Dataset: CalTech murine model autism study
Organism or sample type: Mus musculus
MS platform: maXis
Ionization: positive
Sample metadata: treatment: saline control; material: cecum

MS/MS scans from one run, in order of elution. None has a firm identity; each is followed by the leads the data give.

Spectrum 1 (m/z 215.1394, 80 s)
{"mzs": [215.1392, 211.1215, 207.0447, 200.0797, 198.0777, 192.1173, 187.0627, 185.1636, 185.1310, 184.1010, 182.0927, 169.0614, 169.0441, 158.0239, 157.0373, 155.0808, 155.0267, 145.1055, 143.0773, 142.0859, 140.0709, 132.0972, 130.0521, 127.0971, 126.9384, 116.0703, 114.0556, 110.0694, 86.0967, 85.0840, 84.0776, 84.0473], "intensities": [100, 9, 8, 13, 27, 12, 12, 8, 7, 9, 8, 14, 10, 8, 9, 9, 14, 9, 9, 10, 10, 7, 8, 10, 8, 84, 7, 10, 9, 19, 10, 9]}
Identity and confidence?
Ion formula probably C10H19N2O3+. This scan alone may not settle the call.

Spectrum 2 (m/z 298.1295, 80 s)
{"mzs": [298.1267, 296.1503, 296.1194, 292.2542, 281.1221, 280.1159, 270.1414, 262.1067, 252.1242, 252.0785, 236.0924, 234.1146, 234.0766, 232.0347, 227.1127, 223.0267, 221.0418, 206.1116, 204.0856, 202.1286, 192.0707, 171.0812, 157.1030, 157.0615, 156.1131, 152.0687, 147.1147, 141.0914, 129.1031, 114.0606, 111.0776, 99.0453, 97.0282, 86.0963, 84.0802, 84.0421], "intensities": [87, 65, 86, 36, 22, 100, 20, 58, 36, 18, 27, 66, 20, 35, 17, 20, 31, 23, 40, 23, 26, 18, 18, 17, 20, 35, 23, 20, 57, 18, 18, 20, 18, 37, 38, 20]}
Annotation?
Ion formula probably C14H20NO6+. This scan alone may not settle the call.

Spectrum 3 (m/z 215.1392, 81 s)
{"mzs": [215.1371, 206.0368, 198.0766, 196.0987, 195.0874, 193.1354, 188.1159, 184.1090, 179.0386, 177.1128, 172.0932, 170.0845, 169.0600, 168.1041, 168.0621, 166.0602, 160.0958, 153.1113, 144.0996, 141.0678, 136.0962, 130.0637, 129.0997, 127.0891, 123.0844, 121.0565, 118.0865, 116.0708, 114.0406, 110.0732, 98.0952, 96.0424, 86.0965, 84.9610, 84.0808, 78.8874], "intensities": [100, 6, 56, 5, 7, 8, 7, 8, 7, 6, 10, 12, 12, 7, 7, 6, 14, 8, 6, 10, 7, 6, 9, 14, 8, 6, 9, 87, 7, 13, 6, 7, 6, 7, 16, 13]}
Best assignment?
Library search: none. No formula scored well. Low-mass fragments fit 136.0962 C5H14NO3+, 118.0865 C5H12NO2+, 116.0708 C5H10NO2+, 86.0965 C5H12N+, 84.0808 C5H10N+. Often a marker: 84.0808 (lysine or pipecolate immonium); isomers are possible.

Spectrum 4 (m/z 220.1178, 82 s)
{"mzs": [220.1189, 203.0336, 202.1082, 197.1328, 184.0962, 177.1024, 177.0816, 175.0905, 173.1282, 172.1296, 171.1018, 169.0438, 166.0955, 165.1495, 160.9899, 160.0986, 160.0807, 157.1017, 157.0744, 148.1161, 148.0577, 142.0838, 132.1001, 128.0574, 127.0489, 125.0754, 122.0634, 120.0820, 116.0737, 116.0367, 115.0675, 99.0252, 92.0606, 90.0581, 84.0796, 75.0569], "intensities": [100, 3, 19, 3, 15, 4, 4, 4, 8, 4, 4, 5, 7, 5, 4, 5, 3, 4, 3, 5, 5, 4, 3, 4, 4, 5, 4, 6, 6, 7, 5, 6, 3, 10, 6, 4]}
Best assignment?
Ion formula C9H18NO5+; adduct and structure open.

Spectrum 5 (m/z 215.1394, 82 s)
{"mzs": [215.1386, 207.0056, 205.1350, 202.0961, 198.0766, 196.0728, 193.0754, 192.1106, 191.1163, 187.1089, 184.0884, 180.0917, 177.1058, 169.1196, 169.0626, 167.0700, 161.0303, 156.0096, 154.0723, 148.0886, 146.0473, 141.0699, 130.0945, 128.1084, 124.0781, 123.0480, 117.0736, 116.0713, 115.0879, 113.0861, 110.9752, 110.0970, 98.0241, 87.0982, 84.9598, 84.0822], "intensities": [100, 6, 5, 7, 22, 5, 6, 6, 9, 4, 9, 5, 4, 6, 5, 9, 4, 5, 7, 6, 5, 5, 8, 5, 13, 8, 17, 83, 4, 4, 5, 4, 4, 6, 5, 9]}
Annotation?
Ion formula probably C10H19N2O3+. This scan alone may not settle the call.

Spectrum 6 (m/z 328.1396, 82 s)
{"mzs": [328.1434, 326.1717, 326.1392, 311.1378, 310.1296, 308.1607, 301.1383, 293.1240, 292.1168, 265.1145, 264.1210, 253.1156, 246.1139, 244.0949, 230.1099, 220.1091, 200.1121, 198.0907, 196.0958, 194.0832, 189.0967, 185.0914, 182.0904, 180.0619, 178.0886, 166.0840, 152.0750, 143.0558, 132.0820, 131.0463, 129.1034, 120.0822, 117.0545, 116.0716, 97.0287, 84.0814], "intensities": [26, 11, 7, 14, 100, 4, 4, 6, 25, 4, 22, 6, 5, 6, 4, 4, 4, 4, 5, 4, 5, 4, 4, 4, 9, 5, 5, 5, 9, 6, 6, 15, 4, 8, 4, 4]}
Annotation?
Ion formula probably C15H22NO7+.

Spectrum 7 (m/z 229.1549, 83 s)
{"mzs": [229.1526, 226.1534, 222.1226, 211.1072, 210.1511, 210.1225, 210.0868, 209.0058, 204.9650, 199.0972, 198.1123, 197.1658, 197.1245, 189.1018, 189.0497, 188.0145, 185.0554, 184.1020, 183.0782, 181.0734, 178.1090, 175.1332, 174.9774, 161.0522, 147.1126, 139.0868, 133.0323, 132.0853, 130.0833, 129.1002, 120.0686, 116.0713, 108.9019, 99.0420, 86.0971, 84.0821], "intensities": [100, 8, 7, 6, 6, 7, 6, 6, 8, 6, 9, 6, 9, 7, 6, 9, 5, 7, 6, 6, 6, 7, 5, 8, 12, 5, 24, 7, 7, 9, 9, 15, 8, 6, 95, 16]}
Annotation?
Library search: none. No formula scored well. Low-mass fragments fit 147.1126 C6H15N2O2+, 139.0868 C7H11N2O+.

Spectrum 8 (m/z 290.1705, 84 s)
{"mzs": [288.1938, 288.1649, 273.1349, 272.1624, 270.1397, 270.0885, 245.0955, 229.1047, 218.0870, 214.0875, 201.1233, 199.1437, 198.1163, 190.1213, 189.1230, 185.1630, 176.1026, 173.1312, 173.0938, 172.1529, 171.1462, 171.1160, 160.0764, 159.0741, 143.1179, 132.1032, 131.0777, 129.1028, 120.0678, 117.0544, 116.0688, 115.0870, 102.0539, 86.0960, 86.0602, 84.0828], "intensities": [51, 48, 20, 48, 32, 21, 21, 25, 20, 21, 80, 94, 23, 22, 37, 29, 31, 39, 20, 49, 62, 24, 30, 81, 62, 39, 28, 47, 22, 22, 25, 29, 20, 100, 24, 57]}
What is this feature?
Ion formula probably C12H24N3O5+.

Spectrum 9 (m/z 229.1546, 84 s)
{"mzs": [229.1532, 216.1014, 214.1041, 213.1232, 213.0933, 212.1329, 212.0922, 211.0815, 210.1166, 210.0742, 205.1080, 200.1362, 194.1477, 187.1464, 186.1108, 185.1093, 184.0936, 183.1457, 182.0700, 174.1275, 173.0918, 166.0842, 159.1179, 157.0793, 155.0967, 137.0596, 133.0331, 132.0806, 129.1024, 124.0410, 116.0701, 86.0969, 84.0794, 81.0309], "intensities": [100, 6, 6, 8, 9, 9, 6, 6, 7, 7, 8, 8, 7, 7, 5, 5, 5, 7, 7, 6, 8, 7, 7, 6, 5, 9, 13, 6, 10, 8, 43, 67, 9, 5], "label": ["precursor", "", "", "C10H17N2O3+ (CH4 lost)", "", "", "", "", "", "", "", "", "", "", "", "", "", "", "", "", "C7H13N2O3+ (C4H8 lost)", "", "", "", "", "C8H9O2+ (C3H12N2O lost)", "", "C9H10N+ (C2H11NO3 lost)", "C6H13N2O+", "", "C5H10NO2+", "C5H12N+", "", ""]}
Best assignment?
Ion C11H21N2O3+, likely [M+H]+ of C11H20N2O3; structure open. Confidence 0.83.

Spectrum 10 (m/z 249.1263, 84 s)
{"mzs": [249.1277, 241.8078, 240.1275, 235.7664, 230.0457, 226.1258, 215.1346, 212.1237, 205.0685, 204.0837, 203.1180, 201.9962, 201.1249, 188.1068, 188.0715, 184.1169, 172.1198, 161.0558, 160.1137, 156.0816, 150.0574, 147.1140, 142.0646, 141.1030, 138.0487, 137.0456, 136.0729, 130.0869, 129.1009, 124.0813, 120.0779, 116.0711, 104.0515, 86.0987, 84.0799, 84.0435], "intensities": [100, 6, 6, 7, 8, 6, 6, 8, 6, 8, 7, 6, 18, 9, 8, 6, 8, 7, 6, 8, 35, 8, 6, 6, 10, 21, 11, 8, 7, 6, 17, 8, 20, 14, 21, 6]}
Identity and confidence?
Ion formula probably C10H21N2O3S+. The call may need more than this one scan.

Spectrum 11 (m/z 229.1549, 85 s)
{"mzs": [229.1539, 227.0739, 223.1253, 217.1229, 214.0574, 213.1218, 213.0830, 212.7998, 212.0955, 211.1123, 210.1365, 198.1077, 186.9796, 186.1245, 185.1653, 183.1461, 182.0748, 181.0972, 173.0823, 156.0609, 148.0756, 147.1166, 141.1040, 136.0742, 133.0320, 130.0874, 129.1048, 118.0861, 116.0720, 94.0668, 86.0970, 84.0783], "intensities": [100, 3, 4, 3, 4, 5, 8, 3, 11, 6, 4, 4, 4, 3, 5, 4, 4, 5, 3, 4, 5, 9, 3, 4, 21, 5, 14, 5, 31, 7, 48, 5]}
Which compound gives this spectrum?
Ion formula C11H21N2O3+; adduct and structure open.

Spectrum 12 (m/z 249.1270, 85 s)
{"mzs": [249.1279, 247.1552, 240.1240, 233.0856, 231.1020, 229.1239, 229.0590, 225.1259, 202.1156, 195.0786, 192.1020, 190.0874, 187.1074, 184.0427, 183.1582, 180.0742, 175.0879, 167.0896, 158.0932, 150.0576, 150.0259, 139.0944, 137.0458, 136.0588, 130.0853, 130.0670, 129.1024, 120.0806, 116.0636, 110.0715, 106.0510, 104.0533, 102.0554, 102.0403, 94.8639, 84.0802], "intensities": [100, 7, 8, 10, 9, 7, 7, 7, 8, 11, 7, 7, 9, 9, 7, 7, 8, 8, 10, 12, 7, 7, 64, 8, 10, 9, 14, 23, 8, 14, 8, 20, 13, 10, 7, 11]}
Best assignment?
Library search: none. No formula scored well. Low-mass fragments fit 129.1024 C6H13N2O+, 102.0554 C4H8NO2+, 84.0802 C5H10N+. Often a marker: 84.0802 (lysine or pipecolate immonium); isomers are possible.

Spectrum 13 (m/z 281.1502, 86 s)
{"mzs": [281.1535, 279.1309, 272.1549, 267.0836, 265.0833, 263.1413, 263.1017, 262.1504, 262.1143, 245.0952, 238.1543, 235.1074, 221.0901, 206.0966, 204.0764, 201.1289, 200.0706, 182.0835, 171.1489, 166.0729, 164.0785, 151.0812, 150.0778, 147.1113, 147.0472, 141.1665, 136.0739, 130.0856, 129.0948, 126.0621, 120.0807, 116.0697, 102.0526, 91.0552, 86.0966, 84.0803], "intensities": [46, 8, 8, 10, 8, 7, 14, 9, 10, 6, 7, 7, 7, 8, 7, 12, 15, 11, 8, 19, 7, 7, 100, 7, 8, 8, 56, 12, 8, 6, 13, 6, 6, 8, 9, 10], "label": ["", "", "", "", "", "", "", "", "", "", "", "C12H15N2O3+ (C2H6O lost)", "", "", "", "", "C12H10NO2+ (C2H11NO2 lost)", "C12H10N2+•", "", "C8H10N2O2+•", "", "", "C8H10N2O+•", "", "", "", "", "C6H12NO2+", "", "", "C8H10N+", "C5H10NO2+", "", "", "C5H12N+", "C5H10N+"]}
Best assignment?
Ion C14H21N2O4+, likely [M+H]+ of C14H20N2O4; structure open. This scan alone may not settle the call. Confidence 0.83.
Structure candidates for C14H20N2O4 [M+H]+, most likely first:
  0.26 Tyrosyl-Valine, CC(C)C(NC(=O)C(N)Cc1ccc(O)cc1)C(=O)O
  0.05 CCCC(NC(=O)C(N)Cc1ccc(O)cc1)C(=O)O (in silico)
  0.69 none of these

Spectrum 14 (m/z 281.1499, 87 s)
{"mzs": [281.1506, 279.1357, 269.1175, 266.0903, 264.1280, 263.1006, 262.1107, 262.0777, 246.0747, 235.1091, 221.0993, 218.0868, 200.0681, 183.0836, 182.0842, 179.0803, 176.0733, 167.0840, 166.0740, 158.0909, 156.0683, 152.0562, 151.0524, 150.0780, 147.1126, 145.0597, 143.1218, 136.0759, 120.0819, 119.0517, 116.0687, 112.0522, 110.0706, 102.0591, 86.0984, 84.0816], "intensities": [85, 11, 9, 7, 7, 9, 16, 10, 13, 20, 11, 8, 10, 13, 32, 8, 20, 12, 24, 8, 12, 17, 7, 75, 16, 7, 14, 100, 13, 11, 14, 8, 7, 8, 13, 40], "label": ["precursor", "", "", "", "", "", "", "", "", "", "", "", "", "", "C12H10N2+•", "", "", "", "C8H10N2O2+•", "", "", "", "", "C8H10N2O+•", "C6H15N2O2+", "C5H9N2O3+", "", "C8H10NO+", "", "", "", "", "", "", "", "C5H10N+"]}
Identity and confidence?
Tentatively Tyrosyl-Valine, CC(C)C(NC(=O)C(N)Cc1ccc(O)cc1)C(=O)O or a related isomer (C14H20N2O4, [M+H]+). This scan alone may not settle the call. Confidence 0.53.
Structure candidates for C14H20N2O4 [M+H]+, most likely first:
  0.26 Tyrosyl-Valine, CC(C)C(NC(=O)C(N)Cc1ccc(O)cc1)C(=O)O
  0.05 CCCC(NC(=O)C(N)Cc1ccc(O)cc1)C(=O)O (in silico)
  0.69 none of these

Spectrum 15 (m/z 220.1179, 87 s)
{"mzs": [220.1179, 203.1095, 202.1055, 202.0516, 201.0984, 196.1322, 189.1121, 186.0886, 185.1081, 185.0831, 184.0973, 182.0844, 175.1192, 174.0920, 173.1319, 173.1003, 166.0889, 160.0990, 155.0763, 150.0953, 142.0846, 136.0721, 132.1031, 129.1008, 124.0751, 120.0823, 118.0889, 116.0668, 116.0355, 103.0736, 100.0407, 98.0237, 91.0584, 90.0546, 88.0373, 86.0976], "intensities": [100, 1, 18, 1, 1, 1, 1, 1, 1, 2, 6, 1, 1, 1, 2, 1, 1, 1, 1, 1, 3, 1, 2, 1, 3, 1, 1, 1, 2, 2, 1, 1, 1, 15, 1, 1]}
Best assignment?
Ion formula C9H18NO5+; adduct and structure open. This scan alone may not settle the call.

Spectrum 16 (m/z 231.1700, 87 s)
{"mzs": [231.1696, 215.1424, 213.0937, 198.1214, 187.1470, 185.1633, 147.1152, 144.1016, 141.0671, 132.1021, 130.0845, 129.1019, 126.0915, 118.0900, 115.0406, 101.1107, 86.0970, 84.0816], "intensities": [100, 3, 4, 3, 4, 6, 9, 3, 3, 9, 4, 9, 4, 3, 3, 4, 96, 6], "label": ["precursor", "", "", "", "", "", "", "", "", "C6H14NO2+ (C5H9NO lost)", "", "C6H13N2O+", "", "", "", "", "C5H12N+", "C5H10N+"]}
What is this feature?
Ion C11H23N2O3+, likely [M+H]+ of C11H22N2O3; structure open. This scan alone may not settle the call. Confidence 0.93.
Structure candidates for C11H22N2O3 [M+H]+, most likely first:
  0.30 CCCCNCC(=O)NC(C(=O)O)C(C)C
  0.11 Leucylvaline, CC(C)CC(N)C(=O)NC(C(=O)O)C(C)C
  0.06 H-Ile-Val-OH, CCC(C)C(N)C(=O)NC(C(=O)O)C(C)C
  0.04 Valylleucine, CC(C)CC(NC(=O)C(N)C(C)C)C(=O)O
  0.49 none of these
